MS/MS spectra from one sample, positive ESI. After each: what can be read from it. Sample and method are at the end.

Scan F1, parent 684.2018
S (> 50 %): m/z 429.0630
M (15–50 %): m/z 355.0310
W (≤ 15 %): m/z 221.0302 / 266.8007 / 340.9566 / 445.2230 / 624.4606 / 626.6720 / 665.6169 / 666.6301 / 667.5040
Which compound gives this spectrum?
Reads as siloxane background ion. A better scan would help confirm this. Confidence 0.93. tR 87.6 min.

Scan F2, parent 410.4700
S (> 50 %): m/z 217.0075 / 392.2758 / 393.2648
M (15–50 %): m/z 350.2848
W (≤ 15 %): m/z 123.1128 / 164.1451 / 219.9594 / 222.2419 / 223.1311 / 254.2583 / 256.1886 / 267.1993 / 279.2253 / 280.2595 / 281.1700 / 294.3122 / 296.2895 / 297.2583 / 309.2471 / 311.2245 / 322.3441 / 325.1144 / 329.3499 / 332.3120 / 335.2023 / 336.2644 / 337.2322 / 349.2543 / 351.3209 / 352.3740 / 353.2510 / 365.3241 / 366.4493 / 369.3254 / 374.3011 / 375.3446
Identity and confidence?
Tentative composition C28H60N+. A better scan would help confirm this. Some main peaks are unassigned, so the spectrum may be mixed. tR 87.9 min.

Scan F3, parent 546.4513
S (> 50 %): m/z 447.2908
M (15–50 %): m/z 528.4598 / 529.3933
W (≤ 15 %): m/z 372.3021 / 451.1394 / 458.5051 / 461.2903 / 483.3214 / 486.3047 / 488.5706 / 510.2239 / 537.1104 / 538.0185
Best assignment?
Tentative composition C34H60NO4+. A better scan would help confirm this. Some main peaks are unassigned, so the spectrum may be mixed. tR 87.3 min.

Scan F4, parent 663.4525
S (> 50 %): m/z 495.2664 [C30H40O4P+] / 551.3286 [C34H48O4P+]
W (≤ 15 %): m/z 217.0179 / 427.0639 / 439.2034 [C26H32O4P+] / 607.3917 [C38H56O4P+ loss of C4H8]
Annotation?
Likely Tris(2,4-di-tert-butylphenyl)phosphate, CC(C)(C)c1ccc(OP(=O)(Oc2ccc(C(C)(C)C)cc2C(C)(C)C)Oc2ccc(C(C)(C)C)cc2C(C)(C)C)c(C(C)(C)C)c1 (C42H63O4P, [M+H]+). Confidence 0.80. tR 87.4 min.
Chance of each structure for C42H63O4P [M+H]+: Tris(2,4-di-tert-butylphenyl)phosphate, CC(C)(C)c1ccc(OP(=O)(Oc2ccc(C(C)(C)C)cc2C(C)(C)C)Oc2ccc(C(C)(C)C)cc2C(C)(C)C)c(C(C)(C)C)c1 0.80 | tris(3,5-ditert-butylphenyl) phosphate, CC(C)(C)c1cc(OP(=O)(Oc2cc(C(C)(C)C)cc(C(C)(C)C)c2)Oc2cc(C(C)(C)C)cc(C(C)(C)C)c2)cc(C(C)(C)C)c1 0.04 | something else 0.16

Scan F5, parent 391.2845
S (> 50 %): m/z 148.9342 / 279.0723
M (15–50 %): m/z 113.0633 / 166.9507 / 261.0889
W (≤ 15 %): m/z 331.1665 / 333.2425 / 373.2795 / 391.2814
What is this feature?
Tentative composition C24H39O4+. Another ion of the same compound would help confirm this. Some main peaks are unassigned, so the spectrum may be mixed. tR 87.4 min.

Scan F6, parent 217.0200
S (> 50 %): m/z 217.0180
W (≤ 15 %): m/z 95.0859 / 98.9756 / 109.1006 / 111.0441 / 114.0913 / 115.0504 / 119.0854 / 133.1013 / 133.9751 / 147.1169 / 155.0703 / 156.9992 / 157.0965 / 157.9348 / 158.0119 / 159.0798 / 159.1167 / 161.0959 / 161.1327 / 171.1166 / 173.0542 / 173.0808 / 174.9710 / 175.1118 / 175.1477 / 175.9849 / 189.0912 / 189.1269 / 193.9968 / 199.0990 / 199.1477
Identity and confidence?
Formula: undetermined. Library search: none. tR 87.7 min.

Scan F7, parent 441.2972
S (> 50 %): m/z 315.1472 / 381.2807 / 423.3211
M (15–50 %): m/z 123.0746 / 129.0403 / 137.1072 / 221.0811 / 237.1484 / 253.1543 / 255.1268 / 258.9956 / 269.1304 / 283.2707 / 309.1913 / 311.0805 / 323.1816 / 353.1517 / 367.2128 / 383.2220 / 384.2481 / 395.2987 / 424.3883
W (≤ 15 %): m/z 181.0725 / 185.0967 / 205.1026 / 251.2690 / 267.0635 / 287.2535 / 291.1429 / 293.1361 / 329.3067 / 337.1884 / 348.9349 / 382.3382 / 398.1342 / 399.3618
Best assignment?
Composition C26H42NaO4+; not identified further. Another ion of the same compound would help confirm this. tR 87.6 min.

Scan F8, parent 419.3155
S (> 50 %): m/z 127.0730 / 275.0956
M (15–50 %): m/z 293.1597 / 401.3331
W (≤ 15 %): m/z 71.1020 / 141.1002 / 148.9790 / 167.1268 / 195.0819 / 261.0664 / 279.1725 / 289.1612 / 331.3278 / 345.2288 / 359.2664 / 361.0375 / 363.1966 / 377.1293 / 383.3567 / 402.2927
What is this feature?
Composition C26H43O4+; not identified further. A better scan would help confirm this. Some main peaks are unassigned, so the spectrum may be mixed. tR 87.5 min.

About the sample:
Sample origin: Mus musculus
Mass spectrometer: LTQ Orbitrap Velos
Material: lung
Method: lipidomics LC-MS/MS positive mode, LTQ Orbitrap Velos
Time: 7 days
Title: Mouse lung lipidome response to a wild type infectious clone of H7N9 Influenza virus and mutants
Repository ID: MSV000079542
